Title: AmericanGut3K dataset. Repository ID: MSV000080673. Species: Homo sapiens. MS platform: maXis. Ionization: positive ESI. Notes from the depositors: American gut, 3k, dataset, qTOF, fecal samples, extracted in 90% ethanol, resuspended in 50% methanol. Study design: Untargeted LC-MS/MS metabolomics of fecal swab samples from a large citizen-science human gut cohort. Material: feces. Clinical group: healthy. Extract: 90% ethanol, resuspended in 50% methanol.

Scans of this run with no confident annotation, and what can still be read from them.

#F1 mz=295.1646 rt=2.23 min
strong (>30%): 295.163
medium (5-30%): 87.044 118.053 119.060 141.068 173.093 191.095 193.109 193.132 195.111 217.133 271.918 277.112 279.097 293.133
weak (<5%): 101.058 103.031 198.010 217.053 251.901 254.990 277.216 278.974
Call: Ion formula probably C15H23N2O4+. This scan alone may not settle the call.

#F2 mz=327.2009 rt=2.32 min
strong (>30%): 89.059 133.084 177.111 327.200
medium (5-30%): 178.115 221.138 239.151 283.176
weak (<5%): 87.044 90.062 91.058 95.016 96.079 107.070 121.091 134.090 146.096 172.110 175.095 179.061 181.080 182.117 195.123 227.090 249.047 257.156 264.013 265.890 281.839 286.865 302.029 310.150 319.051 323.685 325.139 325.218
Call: Ion formula C14H31O8+; adduct and structure open. This scan alone may not settle the call.

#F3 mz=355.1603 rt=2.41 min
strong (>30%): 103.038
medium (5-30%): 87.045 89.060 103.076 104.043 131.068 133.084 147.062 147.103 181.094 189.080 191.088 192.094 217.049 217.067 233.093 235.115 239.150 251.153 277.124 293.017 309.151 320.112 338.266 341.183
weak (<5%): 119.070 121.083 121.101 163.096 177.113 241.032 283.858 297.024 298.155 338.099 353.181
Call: Ion C14H27O10+, likely [M+H]+ of C14H26O10; structure open. Confidence 0.75.
Structure candidates for C14H26O10 [M+H]+, most likely first: 37% O=C(O)OCCCOCCOCCOCCOCCCOC(=O)O | 7% COCCOCCOCC(=O)OOC(=O)COCCOCCOC | 56% none of these
Peak formulas, by exact mass: 239.150 = C10H23O6+ | 163.096 = C7H15O4+ | 121.101 = C9H13+ | 119.070 = C5H11O3+ | 103.076 = C5H11O2+ | 103.038 = C4H7O3+ | 89.060 = C4H9O2+ | 87.045 = C4H7O2+

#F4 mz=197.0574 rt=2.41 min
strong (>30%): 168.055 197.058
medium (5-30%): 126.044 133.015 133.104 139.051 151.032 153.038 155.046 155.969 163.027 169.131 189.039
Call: Ion formula probably C11H10NaO2+. This ion alone may not settle the call. Confidence 0.77.
Peak formulas, by exact mass: 197.058 = C11H10NaO2+ precursor | 168.055 = C10H9NaO+• | 155.046 = C9H8NaO+ (C2H2O lost)

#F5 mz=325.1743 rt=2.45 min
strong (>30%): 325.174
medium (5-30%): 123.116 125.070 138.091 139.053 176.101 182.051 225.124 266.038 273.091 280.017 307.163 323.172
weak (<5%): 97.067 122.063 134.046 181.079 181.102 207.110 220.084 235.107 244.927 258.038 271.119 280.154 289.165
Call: Ion formula probably C14H26N2NaO5+. This ion alone may not settle the call.

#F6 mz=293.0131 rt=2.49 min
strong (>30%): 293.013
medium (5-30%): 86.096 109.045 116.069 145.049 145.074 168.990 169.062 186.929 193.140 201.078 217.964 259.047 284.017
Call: Ion formula probably C9H10N4NaO2S2+. This ion alone may not settle the call.

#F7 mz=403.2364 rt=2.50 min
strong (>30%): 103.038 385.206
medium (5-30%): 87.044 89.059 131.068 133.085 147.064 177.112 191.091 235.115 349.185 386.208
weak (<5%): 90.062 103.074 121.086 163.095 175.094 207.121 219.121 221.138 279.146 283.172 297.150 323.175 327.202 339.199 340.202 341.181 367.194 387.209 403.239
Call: Reads as magnesium adduct ion (MgC14H36N4O6Na+). Confidence 0.73.

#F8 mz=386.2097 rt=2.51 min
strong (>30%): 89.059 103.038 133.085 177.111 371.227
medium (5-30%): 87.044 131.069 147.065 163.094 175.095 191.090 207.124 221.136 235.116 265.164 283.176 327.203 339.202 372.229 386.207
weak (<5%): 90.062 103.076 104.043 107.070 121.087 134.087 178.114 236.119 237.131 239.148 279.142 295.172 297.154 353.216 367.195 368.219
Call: Reads as magnesium adduct ion (MgC13H34N2O9+). Confidence 0.74.
